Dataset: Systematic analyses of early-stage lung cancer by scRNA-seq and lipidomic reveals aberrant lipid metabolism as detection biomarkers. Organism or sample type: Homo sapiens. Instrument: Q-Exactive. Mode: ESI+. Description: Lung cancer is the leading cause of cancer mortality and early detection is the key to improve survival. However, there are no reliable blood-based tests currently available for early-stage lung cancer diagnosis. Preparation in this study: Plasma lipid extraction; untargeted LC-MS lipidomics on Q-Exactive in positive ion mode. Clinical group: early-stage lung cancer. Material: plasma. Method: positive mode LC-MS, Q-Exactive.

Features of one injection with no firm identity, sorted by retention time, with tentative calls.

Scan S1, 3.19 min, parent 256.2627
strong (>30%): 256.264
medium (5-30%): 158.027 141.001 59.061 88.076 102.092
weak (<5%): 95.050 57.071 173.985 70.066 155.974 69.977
Best ion formula, uncertain: C16H34NO+.

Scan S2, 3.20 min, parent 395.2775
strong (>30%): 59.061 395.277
Composition C21H40NaO5+; not identified further. Another ion of the same compound would help confirm this. Some main peaks are unassigned, so the spectrum may be mixed.

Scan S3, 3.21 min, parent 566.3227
strong (>30%): 104.108 [C5H14NO+] 566.324 [precursor] 507.249 [C25H41NaO7P+ (loss of C3H9N)]
medium (5-30%): 146.982 [C2H5NaO4P+] 86.097 [C5H12N+] 508.252 59.061 91.932 119.086 [C9H11+]
weak (<5%): 291.851 505.203 383.256 180.186 467.818
Probably LPC 20:4, C28H50NO7P, as [M+Na]+. A better scan would help confirm this. Estimated probability 0.79.
